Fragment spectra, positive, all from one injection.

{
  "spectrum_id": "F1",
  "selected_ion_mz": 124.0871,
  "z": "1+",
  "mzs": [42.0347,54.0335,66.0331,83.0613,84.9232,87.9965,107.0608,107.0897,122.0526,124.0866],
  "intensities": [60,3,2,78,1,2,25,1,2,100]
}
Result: Composition C6H10N3+; not identified further. A better scan would help confirm this. Confidence 0.96. It comes off at 2773 s.
Peak formulas, by exact mass: 42.0347: C2H4N+ (loss of C4H6N2); 107.0608: C6H7N2+ (loss of NH3); 124.0866: C6H10N3+ (precursor)

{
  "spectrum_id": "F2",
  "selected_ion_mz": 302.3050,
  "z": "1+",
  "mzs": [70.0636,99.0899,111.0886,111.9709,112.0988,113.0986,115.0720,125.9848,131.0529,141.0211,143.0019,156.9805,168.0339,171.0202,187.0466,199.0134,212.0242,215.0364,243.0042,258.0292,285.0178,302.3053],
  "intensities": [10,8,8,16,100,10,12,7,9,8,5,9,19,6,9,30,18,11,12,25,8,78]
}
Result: Ion formula probably C18H40NO2+. Some main peaks are unassigned, so the spectrum may be mixed. It comes off at 2195 s.

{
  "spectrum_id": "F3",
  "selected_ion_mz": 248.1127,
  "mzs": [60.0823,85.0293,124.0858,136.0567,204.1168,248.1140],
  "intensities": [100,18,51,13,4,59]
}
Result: Ion formula probably C10H18NO6+. Some main peaks are unassigned, so the spectrum may be mixed. It comes off at 2296 s.

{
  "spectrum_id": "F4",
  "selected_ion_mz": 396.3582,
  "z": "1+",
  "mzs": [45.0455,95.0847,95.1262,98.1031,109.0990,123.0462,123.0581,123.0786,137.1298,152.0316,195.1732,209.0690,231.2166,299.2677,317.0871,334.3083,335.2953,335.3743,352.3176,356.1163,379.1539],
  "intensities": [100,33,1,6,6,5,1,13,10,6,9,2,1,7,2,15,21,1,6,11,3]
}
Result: Ranked ion formulas (unconfirmed): C23H46N3O2+ (56% of fragment height). If right, neutral C23H45N3O2, [M+H]+. If C23H46N3O2+: peaks explained: 335.2953 C22H39O2+, 334.3083 C22H40NO+, 299.2677 C17H35N2O2+, 195.1732 C13H23O+, 95.0847 C7H11+. It comes off at 2172 s.

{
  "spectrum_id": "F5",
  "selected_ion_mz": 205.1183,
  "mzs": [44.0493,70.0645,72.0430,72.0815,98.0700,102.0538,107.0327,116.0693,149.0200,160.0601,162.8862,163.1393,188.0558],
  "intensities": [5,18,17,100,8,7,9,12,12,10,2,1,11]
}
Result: Likely formula C8H16N2O4 ([M+H]+, ion C8H17N2O4+). Likely class: Carboxylic acids and derivatives. A better scan would help confirm this. Confidence 0.91. It comes off at 3494 s.
Peak formulas, by exact mass: 44.0493: C2H6N+ (loss of C6H11NO4); 70.0645: C4H8N+ (loss of C4H9NO4); 72.0815: C4H10N+ (loss of C4H7NO4); 160.0601: C6H10NO4+ (loss of C2H7N)

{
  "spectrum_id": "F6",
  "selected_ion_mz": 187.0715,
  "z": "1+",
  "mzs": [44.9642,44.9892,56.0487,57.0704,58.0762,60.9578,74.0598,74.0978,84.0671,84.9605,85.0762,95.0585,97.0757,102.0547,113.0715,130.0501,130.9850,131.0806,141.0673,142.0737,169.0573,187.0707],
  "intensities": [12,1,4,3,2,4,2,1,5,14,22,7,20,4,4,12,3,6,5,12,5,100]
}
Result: Ion formula probably C7H11N2O4+. Likely class: Carboxylic acids and derivatives. Confidence 0.88. It comes off at 3795 s.
Peak formulas, by exact mass: 56.0487: C3H6N+ (loss of C4H5NO4); 57.0704: C4H9+ (loss of C3H2N2O4); 74.0598: C3H8NO+ (loss of C4H3NO3); 85.0762: C4H9N2+ (loss of C3H2O4); 97.0757: C5H9N2+ (loss of C2H2O4); 102.0547: C4H8NO2+ (loss of C3H3NO2); 113.0715: C5H9N2O+ (loss of C2H2O3); 130.0501: C5H8NO3+ (loss of C2H3NO); 131.0806: C5H11N2O2+ (loss of C2O2); 187.0707: C7H11N2O4+ (precursor)

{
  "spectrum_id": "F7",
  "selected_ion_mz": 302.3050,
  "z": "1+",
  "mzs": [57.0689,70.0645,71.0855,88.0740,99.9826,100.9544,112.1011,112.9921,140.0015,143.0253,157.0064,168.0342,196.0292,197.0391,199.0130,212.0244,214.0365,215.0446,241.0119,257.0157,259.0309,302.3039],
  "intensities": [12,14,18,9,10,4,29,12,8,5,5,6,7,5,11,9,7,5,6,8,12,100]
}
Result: Ion formula probably C18H40NO2+. It comes off at 3431 s.

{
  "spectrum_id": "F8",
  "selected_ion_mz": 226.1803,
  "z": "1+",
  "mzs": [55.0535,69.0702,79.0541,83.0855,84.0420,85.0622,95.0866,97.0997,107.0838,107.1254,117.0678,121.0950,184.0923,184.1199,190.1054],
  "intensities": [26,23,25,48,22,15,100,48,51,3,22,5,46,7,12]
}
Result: Composition C13H24NO2+; not identified further. It comes off at 2980 s.

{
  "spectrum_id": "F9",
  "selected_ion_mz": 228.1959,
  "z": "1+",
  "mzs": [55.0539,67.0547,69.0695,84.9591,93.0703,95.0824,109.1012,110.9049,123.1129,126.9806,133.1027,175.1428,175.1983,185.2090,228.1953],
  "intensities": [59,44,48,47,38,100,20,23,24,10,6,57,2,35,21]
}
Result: Composition C13H26NO2+; not identified further. Some main peaks are unassigned, so the spectrum may be mixed. It comes off at 3867 s.

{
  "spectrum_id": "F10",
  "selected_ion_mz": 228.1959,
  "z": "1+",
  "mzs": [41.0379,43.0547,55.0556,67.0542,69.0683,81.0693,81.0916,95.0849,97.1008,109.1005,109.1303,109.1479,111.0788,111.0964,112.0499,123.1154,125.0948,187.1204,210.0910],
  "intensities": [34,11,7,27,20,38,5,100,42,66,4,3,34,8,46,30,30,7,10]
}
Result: Composition C13H26NO2+; not identified further. A better scan would help confirm this. Confidence 0.96. It comes off at 2737 s.
Peak formulas, by exact mass: 41.0379: C3H5+ (loss of C10H21NO2); 43.0547: C3H7+ (loss of C10H19NO2); 67.0542: C5H7+ (loss of C8H19NO2); 81.0693: C6H9+ (loss of C7H17NO2); 95.0849: C7H11+ (loss of C6H15NO2); 97.1008: C7H13+ (loss of C6H13NO2); 109.1005: C8H13+ (loss of C5H13NO2)

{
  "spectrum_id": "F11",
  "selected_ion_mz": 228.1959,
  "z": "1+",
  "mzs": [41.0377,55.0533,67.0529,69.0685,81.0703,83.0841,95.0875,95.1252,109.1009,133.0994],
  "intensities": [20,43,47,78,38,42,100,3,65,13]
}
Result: Ion formula probably C13H26NO2+. The call may need more than this one scan. It comes off at 3291 s.

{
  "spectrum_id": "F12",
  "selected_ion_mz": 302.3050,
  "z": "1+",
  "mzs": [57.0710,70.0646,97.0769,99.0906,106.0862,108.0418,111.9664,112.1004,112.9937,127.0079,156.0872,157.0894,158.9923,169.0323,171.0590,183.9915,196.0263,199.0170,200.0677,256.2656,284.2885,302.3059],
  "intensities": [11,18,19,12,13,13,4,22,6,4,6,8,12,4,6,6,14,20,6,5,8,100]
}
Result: Ion formula probably C18H40NO2+. It comes off at 3380 s.

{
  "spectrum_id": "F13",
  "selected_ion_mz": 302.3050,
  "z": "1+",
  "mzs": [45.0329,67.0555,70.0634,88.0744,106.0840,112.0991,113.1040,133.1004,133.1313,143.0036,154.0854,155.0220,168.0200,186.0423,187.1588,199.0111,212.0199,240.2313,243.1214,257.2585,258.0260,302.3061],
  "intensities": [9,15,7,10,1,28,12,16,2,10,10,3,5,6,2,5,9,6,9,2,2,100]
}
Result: Ion formula probably C18H40NO2+. It comes off at 3166 s.

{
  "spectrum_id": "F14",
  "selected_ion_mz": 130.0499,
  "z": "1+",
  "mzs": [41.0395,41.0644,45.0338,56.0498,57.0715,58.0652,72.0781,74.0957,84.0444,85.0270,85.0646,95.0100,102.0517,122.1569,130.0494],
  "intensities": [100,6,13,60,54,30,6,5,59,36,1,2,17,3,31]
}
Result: Composition C5H8NO3+; not identified further. A better scan would help confirm this. Confidence 0.98. It comes off at 2378 s.
Peak formulas, by exact mass: 41.0395: C3H5+ (loss of C2H3NO3); 45.0338: C2H5O+ (loss of C3H3NO2); 56.0498: C3H6N+ (loss of C2H2O3); 58.0652: C3H8N+ (loss of C2O3); 84.0444: C4H6NO+ (loss of CH2O2); 130.0494: C5H8NO3+ (precursor)

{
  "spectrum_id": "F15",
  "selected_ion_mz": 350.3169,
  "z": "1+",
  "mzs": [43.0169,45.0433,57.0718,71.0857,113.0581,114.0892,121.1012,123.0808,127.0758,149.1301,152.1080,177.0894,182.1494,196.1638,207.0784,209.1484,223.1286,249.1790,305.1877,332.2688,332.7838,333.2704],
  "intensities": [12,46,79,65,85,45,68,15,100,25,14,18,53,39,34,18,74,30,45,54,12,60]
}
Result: By mass alone: 127.0758 C7H11O2+, 123.0808 C8H11O+, 121.1012 C9H13+, 71.0857 C5H11+, 43.0169 C2H3O+. It comes off at 6206 s.

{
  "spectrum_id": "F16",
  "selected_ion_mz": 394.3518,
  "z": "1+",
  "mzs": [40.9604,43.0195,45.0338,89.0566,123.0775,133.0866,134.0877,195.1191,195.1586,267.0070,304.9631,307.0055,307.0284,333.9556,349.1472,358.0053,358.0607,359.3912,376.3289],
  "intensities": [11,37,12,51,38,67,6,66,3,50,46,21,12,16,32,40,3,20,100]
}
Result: By mass alone: 133.0866 C6H13O3+, 45.0338 C2H5O+. It comes off at 3342 s.

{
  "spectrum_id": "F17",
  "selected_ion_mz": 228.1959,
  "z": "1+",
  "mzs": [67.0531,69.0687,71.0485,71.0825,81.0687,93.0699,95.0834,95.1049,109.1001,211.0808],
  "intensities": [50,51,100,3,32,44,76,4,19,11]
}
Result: Ion formula probably C13H26NO2+. The call may need more than this one scan. It comes off at 3899 s.

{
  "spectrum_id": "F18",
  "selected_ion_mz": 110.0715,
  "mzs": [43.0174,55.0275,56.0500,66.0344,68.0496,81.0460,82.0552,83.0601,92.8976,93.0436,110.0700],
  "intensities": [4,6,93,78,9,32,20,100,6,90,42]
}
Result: Likely formula C5H7N3 ([M+H]+, ion C5H8N3+). Confidence 0.87. It comes off at 2417 s.
Structure candidates for C5H7N3 [M+H]+, most likely first: 2-(1H-imidazol-5-yl)ethenamine, NC=Cc1cnc[nH]1: 0.06; 3,4-diaminopyridine, N=c1cc[nH]cc1N: 0.04; none of these: 0.90
Peak formulas, by exact mass: 56.0500: C3H6N+ (loss of C2H2N2); 66.0344: C4H4N+ (loss of CH4N2); 68.0496: C4H6N+ (loss of CH2N2); 83.0601: C4H7N2+ (loss of HCN); 93.0436: C5H5N2+ (loss of NH3); 110.0700: C5H8N3+ (precursor)

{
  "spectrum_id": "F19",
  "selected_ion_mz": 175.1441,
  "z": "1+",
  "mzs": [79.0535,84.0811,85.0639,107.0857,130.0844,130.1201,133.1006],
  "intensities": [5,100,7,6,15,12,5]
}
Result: Likely N6,N6-Dimethyllysine, CN(C)CCCCC(N)C(=O)O (C8H18N2O2, [M+H]+). Likely class: Carboxylic acids and derivatives. Confidence 0.77. It comes off at 2477 s.
Structure candidates for C8H18N2O2 [M+H]+, most likely first: N6,N6-Dimethyllysine, CN(C)CCCCC(N)C(=O)O: 0.77; none of these: 0.23
Peak formulas, by exact mass: 79.0535: C6H7+ (loss of C2H12N2O2); 84.0811: C5H10N+ (loss of C3H9NO2); 85.0639: C5H9O+ (loss of C3H10N2O)

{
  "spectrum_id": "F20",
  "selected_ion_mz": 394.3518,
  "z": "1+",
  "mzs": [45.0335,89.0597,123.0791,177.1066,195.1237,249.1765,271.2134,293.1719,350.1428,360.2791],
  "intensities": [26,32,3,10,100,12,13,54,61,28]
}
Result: By mass alone: 89.0597 C4H9O2+, 45.0335 C2H5O+. It comes off at 2923 s.

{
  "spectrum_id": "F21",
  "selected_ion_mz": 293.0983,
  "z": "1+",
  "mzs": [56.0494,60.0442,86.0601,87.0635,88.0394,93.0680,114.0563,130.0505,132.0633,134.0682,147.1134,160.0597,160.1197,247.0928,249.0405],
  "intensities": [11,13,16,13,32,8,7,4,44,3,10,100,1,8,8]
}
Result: Tentatively EDTA, O=C(O)CN(CCN(CC(=O)O)CC(=O)O)CC(=O)O (C10H16N2O8, [M+H]+). Likely class: Carboxylic acids and derivatives. Confidence 0.60. It comes off at 3539 s.
Structure candidates for C10H16N2O8 [M+H]+, most likely first: EDTA, O=C(O)CN(CCN(CC(=O)O)CC(=O)O)CC(=O)O: 0.60; none of these: 0.40
Peak formulas, by exact mass: 56.0494: C3H6N+; 60.0442: C2H6NO+; 86.0601: C4H8NO+; 88.0394: C3H6NO2+; 130.0505: C5H8NO3+ (loss of C5H9NO5); 147.1134: C6H15N2O2+ (loss of C4H2O6); 160.0597: C6H10NO4+ (loss of C4H7NO4); 247.0928: C9H15N2O6+ (loss of CH2O2)

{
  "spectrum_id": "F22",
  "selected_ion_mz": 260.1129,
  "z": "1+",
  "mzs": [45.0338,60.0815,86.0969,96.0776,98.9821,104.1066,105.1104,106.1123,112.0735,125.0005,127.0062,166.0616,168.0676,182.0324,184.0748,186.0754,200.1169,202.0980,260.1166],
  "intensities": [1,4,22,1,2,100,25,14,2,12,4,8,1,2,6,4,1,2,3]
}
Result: Ranked ion formulas (unconfirmed): C11H18NO6+ (47% of fragment height). If right, neutral C11H17NO6, [M+H]+. If C11H18NO6+: fragments: 186.0754 C8H12NO4+, 104.1066 C5H14NO+, 86.0969 C5H12N+. It comes off at 2118 s.

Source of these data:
Species: Homo sapiens
MS platform: 6545 Q-TOF LC/MS
This injection: dose: 8 uL injection
Dataset: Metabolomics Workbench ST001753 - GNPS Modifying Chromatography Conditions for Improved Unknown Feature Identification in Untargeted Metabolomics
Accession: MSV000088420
